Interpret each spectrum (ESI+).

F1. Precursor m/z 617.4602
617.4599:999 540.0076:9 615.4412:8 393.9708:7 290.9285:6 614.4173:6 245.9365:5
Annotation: Tentative composition C32H66NaO9+. Another ion of the same compound would help confirm this. Elutes at 7.7 min.

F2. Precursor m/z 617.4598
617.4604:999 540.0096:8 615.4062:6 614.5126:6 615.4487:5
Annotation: Tentative composition C32H66NaO9+. Another ion of the same compound would help confirm this. Elutes at 7.7 min.

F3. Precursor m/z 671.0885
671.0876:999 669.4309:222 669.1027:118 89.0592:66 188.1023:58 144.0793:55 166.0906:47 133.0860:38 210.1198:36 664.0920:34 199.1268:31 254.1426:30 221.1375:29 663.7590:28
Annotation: Low-mass fragments fit 133.0860 C6H13O3+, 89.0592 C4H9O2+. Possible markers: 133.0860 (polyethylene glycol unit), 89.0592 (polyethylene glycol unit). No formula scored well. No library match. Elutes at 7.7 min.

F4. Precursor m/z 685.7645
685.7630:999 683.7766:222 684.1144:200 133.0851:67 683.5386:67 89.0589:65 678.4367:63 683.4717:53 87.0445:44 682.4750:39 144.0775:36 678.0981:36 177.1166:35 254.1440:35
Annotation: Low-mass fragments fit 89.0589 C4H9O2+, 87.0445 C4H7O2+. Possible markers: 89.0589 (polyethylene glycol unit). No formula scored well. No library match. Elutes at 7.7 min.

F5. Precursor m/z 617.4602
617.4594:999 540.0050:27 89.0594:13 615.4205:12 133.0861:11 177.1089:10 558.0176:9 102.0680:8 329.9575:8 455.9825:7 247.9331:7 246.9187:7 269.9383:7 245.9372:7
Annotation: Tentative composition C32H66NaO9+. Another ion of the same compound would help confirm this. Elutes at 7.7 min.

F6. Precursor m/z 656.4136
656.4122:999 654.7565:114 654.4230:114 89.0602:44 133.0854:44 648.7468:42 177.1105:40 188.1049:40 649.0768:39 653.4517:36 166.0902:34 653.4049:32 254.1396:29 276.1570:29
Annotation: Low-mass fragments fit 89.0602 C4H9O2+. Possible markers: 89.0602 (polyethylene glycol unit). No formula scored well. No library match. Elutes at 7.7 min.

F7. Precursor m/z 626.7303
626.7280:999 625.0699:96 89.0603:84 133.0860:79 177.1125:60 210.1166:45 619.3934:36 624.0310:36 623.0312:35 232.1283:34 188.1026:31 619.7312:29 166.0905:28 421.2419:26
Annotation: Low-mass fragments fit 133.0860 C6H13O3+, 89.0603 C4H9O2+. Possible markers: 133.0860 (polyethylene glycol unit), 89.0603 (polyethylene glycol unit). No formula scored well. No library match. Elutes at 7.7 min.

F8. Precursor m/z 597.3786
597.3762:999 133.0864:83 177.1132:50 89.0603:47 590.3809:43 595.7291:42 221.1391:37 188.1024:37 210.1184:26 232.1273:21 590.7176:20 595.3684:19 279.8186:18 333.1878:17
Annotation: Low-mass fragments fit 133.0864 C6H13O3+, 89.0603 C4H9O2+. Possible markers: 133.0864 (polyethylene glycol unit), 89.0603 (polyethylene glycol unit). No formula scored well. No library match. Elutes at 7.8 min.

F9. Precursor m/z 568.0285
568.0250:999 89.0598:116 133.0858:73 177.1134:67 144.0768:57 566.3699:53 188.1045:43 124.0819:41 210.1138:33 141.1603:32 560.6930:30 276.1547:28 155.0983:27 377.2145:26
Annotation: Low-mass fragments fit 133.0858 C6H13O3+, 89.0598 C4H9O2+. Possible markers: 133.0858 (polyethylene glycol unit), 89.0598 (polyethylene glycol unit). No formula scored well. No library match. Elutes at 7.8 min.

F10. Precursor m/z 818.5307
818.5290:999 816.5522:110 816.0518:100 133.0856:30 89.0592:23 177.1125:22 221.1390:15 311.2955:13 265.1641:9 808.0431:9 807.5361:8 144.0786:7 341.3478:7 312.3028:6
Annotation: Tentative composition C46H77NO9P+. This scan alone may not settle the call. Elutes at 7.8 min.

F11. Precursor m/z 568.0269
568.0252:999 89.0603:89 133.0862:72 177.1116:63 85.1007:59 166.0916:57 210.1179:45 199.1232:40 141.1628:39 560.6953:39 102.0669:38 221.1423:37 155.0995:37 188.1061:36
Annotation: Low-mass fragments fit 141.1628 C10H21+, 133.0862 C6H13O3+, 85.1007 C6H13+. Possible markers: 133.0862 (polyethylene glycol unit). No formula scored well. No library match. Elutes at 7.8 min.

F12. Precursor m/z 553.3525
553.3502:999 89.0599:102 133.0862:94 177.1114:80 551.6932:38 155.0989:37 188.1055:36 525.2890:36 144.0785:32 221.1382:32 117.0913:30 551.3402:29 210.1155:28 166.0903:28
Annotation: Tentative composition C32H50NaO6+. This scan alone may not settle the call. Elutes at 7.8 min.

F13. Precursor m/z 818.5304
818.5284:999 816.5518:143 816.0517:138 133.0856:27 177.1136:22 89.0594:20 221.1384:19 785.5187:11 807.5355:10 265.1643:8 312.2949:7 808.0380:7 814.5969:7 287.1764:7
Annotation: Tentative composition C46H77NO9P+. This scan alone may not settle the call. Elutes at 7.8 min.

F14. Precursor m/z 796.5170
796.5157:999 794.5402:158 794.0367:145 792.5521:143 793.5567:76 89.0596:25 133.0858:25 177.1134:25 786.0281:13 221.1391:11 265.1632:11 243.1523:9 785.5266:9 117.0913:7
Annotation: Low-mass fragments fit 133.0858 C6H13O3+, 89.0596 C4H9O2+. Possible markers: 133.0858 (polyethylene glycol unit), 89.0596 (polyethylene glycol unit). No formula scored well. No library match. Elutes at 7.8 min.

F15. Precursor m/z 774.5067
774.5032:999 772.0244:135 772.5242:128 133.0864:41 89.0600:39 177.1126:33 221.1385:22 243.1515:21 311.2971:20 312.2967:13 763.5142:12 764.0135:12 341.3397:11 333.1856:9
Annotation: Low-mass fragments fit 133.0864 C6H13O3+, 89.0600 C4H9O2+. Possible markers: 133.0864 (polyethylene glycol unit), 89.0600 (polyethylene glycol unit). No formula scored well. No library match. Elutes at 7.8 min.

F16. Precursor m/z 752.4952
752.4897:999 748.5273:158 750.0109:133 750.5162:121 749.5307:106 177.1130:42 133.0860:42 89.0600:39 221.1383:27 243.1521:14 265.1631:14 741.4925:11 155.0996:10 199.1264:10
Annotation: Low-mass fragments fit 133.0860 C6H13O3+, 89.0600 C4H9O2+. Possible markers: 133.0860 (polyethylene glycol unit), 89.0600 (polyethylene glycol unit). No formula scored well. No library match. Elutes at 7.9 min.

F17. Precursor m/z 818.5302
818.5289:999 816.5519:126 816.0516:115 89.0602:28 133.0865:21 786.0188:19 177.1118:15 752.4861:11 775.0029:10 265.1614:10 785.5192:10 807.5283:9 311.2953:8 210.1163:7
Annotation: Tentative composition C46H77NO9P+. This scan alone may not settle the call. Elutes at 7.9 min.

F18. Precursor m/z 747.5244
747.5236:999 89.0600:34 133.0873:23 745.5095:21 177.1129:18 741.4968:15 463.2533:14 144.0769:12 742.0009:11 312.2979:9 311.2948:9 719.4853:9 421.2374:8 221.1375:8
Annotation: Tentative composition C38H76NaO12+. This scan alone may not settle the call. Elutes at 7.9 min.

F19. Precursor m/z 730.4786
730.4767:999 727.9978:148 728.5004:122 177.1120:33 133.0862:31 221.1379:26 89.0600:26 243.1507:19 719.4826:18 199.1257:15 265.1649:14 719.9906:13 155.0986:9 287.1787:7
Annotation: Low-mass fragments fit 133.0862 C6H13O3+, 89.0600 C4H9O2+. Possible markers: 133.0862 (polyethylene glycol unit), 89.0600 (polyethylene glycol unit). No formula scored well. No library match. Elutes at 7.9 min.

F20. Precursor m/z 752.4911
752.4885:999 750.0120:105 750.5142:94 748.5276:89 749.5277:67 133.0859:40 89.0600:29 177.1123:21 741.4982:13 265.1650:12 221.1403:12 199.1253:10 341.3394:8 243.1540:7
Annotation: Low-mass fragments fit 133.0859 C6H13O3+, 89.0600 C4H9O2+. Possible markers: 133.0859 (polyethylene glycol unit), 89.0600 (polyethylene glycol unit). No formula scored well. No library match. Elutes at 7.9 min.

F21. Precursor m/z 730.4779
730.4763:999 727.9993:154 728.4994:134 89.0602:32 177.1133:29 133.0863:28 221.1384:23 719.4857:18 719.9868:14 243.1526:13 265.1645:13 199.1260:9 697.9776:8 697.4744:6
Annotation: Low-mass fragments fit 133.0863 C6H13O3+, 89.0602 C4H9O2+. Possible markers: 133.0863 (polyethylene glycol unit), 89.0602 (polyethylene glycol unit). No formula scored well. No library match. Elutes at 7.9 min.

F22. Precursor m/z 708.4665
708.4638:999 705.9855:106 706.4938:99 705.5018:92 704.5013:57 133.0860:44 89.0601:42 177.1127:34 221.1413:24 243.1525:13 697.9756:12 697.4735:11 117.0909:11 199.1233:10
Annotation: Low-mass fragments fit 133.0860 C6H13O3+, 117.0909 C6H13O2+, 89.0601 C4H9O2+. Possible markers: 133.0860 (polyethylene glycol unit), 89.0601 (polyethylene glycol unit). No formula scored well. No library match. Elutes at 7.9 min.

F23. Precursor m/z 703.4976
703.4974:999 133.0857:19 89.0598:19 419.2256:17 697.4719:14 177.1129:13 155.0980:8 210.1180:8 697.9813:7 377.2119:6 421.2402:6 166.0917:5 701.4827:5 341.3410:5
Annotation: Tentative composition C36H72NaO11+. This scan alone may not settle the call. Elutes at 7.9 min.

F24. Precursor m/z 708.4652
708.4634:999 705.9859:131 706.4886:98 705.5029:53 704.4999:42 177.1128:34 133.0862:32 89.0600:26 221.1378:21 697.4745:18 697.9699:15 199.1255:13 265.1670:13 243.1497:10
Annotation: Low-mass fragments fit 133.0862 C6H13O3+, 89.0600 C4H9O2+. Possible markers: 133.0862 (polyethylene glycol unit), 89.0600 (polyethylene glycol unit). No formula scored well. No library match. Elutes at 7.9 min.

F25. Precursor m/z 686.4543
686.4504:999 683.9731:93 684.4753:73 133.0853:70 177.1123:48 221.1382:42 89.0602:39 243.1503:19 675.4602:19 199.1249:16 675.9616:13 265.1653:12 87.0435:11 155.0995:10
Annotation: Low-mass fragments fit 89.0602 C4H9O2+, 87.0435 C4H7O2+. Possible markers: 89.0602 (polyethylene glycol unit). No formula scored well. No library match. Elutes at 7.9 min.

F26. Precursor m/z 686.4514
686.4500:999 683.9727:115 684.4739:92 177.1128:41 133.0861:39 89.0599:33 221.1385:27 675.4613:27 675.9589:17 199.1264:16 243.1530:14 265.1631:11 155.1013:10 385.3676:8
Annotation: Low-mass fragments fit 133.0861 C6H13O3+, 89.0599 C4H9O2+. Possible markers: 133.0861 (polyethylene glycol unit), 89.0599 (polyethylene glycol unit). No formula scored well. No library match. Elutes at 7.9 min.

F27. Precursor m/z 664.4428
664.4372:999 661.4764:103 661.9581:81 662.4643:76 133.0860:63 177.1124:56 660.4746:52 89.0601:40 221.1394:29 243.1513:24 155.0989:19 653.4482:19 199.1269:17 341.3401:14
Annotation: Low-mass fragments fit 133.0860 C6H13O3+, 89.0601 C4H9O2+. Possible markers: 133.0860 (polyethylene glycol unit), 89.0601 (polyethylene glycol unit). No formula scored well. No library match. Elutes at 7.9 min.

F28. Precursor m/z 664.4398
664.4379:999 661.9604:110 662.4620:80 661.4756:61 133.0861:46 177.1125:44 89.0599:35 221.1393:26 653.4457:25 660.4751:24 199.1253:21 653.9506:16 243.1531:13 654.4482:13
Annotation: Low-mass fragments fit 133.0861 C6H13O3+, 89.0599 C4H9O2+. Possible markers: 133.0861 (polyethylene glycol unit), 89.0599 (polyethylene glycol unit). No formula scored well. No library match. Elutes at 7.9 min.

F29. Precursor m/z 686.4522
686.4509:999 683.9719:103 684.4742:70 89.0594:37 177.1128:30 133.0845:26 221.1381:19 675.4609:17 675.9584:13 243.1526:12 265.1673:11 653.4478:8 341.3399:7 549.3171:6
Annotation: Low-mass fragments fit 89.0594 C4H9O2+. Possible markers: 89.0594 (polyethylene glycol unit). No formula scored well. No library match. Elutes at 7.9 min.
